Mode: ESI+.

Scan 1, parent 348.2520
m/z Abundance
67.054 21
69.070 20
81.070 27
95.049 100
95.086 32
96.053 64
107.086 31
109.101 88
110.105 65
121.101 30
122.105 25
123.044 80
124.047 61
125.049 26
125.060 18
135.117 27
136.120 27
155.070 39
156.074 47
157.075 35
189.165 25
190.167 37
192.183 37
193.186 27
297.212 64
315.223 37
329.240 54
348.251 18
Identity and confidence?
Best ion formula, uncertain: C19H35NNaO3+. Another ion of the same compound would help confirm this. Retention 7.4 min.

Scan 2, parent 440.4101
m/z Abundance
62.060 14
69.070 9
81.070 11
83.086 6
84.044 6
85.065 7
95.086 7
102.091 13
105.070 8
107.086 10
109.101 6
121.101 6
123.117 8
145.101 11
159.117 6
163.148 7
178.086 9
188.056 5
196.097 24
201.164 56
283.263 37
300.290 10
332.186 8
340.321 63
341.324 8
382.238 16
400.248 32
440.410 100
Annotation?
Best ion formula, uncertain: C27H54NO3+. Retention 7.4 min.
Ranked candidates for C27H53NO3 [M+H]+: CCCCCCCCCCCCCCCC(=O)OCCN1C(C)(C)CC(O)CC1(C)C (in silico) (14%); other (86%)

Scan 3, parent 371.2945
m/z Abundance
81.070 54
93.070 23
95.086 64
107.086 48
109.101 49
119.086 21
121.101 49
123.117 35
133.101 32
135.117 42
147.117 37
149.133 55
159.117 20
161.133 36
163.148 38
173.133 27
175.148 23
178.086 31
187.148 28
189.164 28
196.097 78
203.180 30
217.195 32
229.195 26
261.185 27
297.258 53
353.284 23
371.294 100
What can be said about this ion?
Mass differences fit H2O to 353.284. Peaks explained: 297.258 C22H33+, 149.133 C11H17+, 121.101 C9H13+, 109.101 C8H13+, 95.086 C7H11+, 81.070 C6H9+. Ion formula C25H39O2+; adduct and structure open. Retention 7.4 min.

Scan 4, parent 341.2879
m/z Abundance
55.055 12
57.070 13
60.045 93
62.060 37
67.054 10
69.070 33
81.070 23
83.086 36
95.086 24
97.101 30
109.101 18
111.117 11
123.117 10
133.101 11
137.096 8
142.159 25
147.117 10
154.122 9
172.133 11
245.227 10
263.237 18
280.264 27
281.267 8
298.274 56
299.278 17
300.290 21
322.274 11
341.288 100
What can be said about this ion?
Low-mass fragments fit 142.159 C9H20N+, 97.101 C7H13+, 95.086 C7H11+, 83.086 C6H11+, 81.070 C6H9+, 69.070 C5H9+, 62.060 C2H8NO+, 60.045 C2H6NO+. No formula scored well. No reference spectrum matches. Retention 7.4 min.

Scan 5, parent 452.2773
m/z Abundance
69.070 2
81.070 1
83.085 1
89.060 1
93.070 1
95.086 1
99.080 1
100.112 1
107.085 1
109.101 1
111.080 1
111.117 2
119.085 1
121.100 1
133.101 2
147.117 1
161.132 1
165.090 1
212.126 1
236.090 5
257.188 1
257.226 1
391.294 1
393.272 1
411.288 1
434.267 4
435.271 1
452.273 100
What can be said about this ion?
Mass differences fit H2O to 434.267. Candidate ion formulas, none certain: C21H43NO7P+, score 0.86; C26H39NNaO4+, score 0.11. If right, neutral C21H42NO7P, [M+H]+. Assuming C21H43NO7P+: assigned ions: 434.267 C21H41NO6P+, 69.070 C5H9+. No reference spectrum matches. Retention 7.4 min.

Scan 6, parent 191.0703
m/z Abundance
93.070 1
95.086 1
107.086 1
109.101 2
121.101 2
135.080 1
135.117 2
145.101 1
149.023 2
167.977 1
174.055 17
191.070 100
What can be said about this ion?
Likely calcium adduct ion: CaC5H15N2O3+. Retention 7.5 min.

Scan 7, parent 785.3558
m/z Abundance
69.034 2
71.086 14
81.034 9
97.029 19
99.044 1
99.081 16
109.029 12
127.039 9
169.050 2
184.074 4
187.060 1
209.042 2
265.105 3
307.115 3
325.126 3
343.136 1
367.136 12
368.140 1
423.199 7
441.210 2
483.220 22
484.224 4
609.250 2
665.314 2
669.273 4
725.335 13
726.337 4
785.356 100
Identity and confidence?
Mass differences fit C2H4O2 to 725.335. Peaks explained: 483.220 C22H36NaO10+, 97.029 C5H5O2+. Best ion formula, uncertain: C36H58NaO17+. Retention 7.5 min.

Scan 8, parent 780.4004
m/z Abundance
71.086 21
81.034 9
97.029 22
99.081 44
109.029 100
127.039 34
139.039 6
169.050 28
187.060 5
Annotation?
Fragment formulas: 127.039 C6H7O3+, 109.029 C6H5O2+, 99.081 C6H11O+. Best ion formula, uncertain: C36H62NO17+. Retention 7.5 min.

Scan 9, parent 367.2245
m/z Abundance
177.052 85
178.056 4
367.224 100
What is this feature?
Best ion formula, uncertain: C22H32NaO3+. Retention 7.5 min.
Ranked candidates for C22H32O3 [M+Na]+: Tricycloalternarene 4a, COC1CCC(=O)C2=C1OC1(C)CC=C(C(C)CCC=C(C)C)C1C2 (19%); Tricycloalternarene 4b, COC1CCC2=C(CC3C(C(C)CCC=C(C)C)=CCC3(C)O2)C1=O (16%); other (65%)

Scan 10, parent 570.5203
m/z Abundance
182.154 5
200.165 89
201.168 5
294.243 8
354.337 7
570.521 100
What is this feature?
Candidate ion formulas, none certain: C33H68N3O4+, score 0.24. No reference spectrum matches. Retention 7.5 min.

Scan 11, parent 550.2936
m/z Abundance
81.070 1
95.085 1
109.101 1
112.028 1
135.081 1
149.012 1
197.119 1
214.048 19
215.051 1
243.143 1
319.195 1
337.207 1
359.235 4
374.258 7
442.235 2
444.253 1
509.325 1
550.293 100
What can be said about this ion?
Fragment formulas: 442.235 C27H33NNaO3+, 359.235 C24H32NaO+, 214.048 C10H9NNaO3+, 135.081 C9H11O+, 95.085 C7H11+, 81.070 C6H9+. Best ion formula, uncertain: C34H41NNaO4+. Retention 7.5 min.

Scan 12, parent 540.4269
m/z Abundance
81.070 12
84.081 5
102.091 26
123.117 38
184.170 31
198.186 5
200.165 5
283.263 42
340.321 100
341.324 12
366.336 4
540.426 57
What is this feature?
C31H58NO6+; most likely C31H57NO6 as [M+H]+. No structure assigned. Retention 7.5 min.
Ranked candidates for C31H57NO6 [M+H]+: CCCCCCCCCCCCCCCC(=O)OCCN1C(C)(C)CC(OC(=O)CCC(=O)O)CC1(C)C (in silico) (15%); other (85%)

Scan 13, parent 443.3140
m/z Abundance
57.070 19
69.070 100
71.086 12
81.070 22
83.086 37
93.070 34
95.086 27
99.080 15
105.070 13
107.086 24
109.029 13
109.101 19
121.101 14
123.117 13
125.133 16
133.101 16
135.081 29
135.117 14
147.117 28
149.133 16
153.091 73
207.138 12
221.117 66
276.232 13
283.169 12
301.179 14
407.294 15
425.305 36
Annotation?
Mass differences fit 2 H2O to 407.294. Assigned ions: 425.305 C28H41O3+, 221.117 C13H17O3+, 153.091 C9H13O2+, 93.070 C7H9+, 83.086 C6H11+, 69.070 C5H9+. C28H43O4+; most likely C28H42O4 as [M+H]+. No structure assigned. Retention 7.5 min.

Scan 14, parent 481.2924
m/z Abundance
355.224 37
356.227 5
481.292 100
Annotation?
C28H42NaO5+; most likely C28H42O5 as [M+Na]+. No structure assigned. Retention 7.5 min.
Ranked candidates for C28H42O5 [M+Na]+: Chaxine B, CC(C)C(C)C=CC(C)C1CCC2C(=CC(=O)OC3(C)CCC(O)CC3=O)C(=O)CCC21C (30%); CC(C)C(C)C=CC(C)C1CCC2C(=CC(=O)OC3CCC(C)(O)C(=O)C3)C(=O)CCC21C (5%); other (65%)

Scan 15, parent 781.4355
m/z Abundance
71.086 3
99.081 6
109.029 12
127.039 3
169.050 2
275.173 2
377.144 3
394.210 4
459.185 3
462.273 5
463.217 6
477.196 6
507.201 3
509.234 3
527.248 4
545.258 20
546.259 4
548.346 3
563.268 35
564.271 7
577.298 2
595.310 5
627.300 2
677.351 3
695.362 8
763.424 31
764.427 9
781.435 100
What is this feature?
Mass differences fit H2O to 763.424. Low-mass fragments fit 169.050 C8H9O4+, 127.039 C6H7O3+, 109.029 C6H5O2+, 99.081 C6H11O+, 71.086 C5H11+. No formula scored well. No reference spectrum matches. Retention 7.6 min.

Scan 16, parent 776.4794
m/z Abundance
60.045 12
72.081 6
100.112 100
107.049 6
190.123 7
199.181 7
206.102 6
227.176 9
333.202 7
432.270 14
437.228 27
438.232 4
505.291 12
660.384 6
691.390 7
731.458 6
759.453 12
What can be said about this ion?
Mass differences fit NH3 to 759.453. Low-mass fragments fit 107.049 C7H7O+, 100.112 C6H14N+, 72.081 C4H10N+, 60.045 C2H6NO+. No formula scored well. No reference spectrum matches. Retention 7.6 min.

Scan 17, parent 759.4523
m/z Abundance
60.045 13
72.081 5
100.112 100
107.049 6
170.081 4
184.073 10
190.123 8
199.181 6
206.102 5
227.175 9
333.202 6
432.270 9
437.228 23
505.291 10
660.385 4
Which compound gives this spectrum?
Assigned ions: 437.228 C22H33N2O7+, 100.112 C6H14N+. Best ion formula, uncertain: C40H63N4O10+. Retention 7.6 min.

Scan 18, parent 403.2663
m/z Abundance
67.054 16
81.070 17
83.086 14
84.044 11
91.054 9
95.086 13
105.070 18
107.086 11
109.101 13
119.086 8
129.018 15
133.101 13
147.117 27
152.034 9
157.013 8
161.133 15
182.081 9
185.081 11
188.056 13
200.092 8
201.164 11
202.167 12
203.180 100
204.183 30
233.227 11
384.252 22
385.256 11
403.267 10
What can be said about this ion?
Low-mass fragments fit 161.133 C12H17+, 147.117 C11H15+, 133.101 C10H13+, 129.018 C5H5O4+, 105.070 C8H9+, 83.086 C6H11+, 81.070 C6H9+, 67.054 C5H7+. No formula scored well. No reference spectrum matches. Retention 7.6 min.

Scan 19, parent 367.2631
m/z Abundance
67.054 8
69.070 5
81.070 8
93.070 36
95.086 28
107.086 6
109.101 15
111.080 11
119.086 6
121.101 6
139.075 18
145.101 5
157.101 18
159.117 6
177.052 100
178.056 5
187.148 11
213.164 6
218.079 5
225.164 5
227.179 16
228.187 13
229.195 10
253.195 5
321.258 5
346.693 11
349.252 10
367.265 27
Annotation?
Mass differences fit H2O to 349.252. Fragment formulas: 157.101 C12H13+, 139.075 C8H11O2+, 95.086 C7H11+, 93.070 C7H9+. Ion formula C25H35O2+; adduct and structure open. Retention 7.6 min.

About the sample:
Acquired on: Q Exactive
Method: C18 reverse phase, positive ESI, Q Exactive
Run type: pooled QC
Dataset: Chemical and Genetic Fungal Diversity
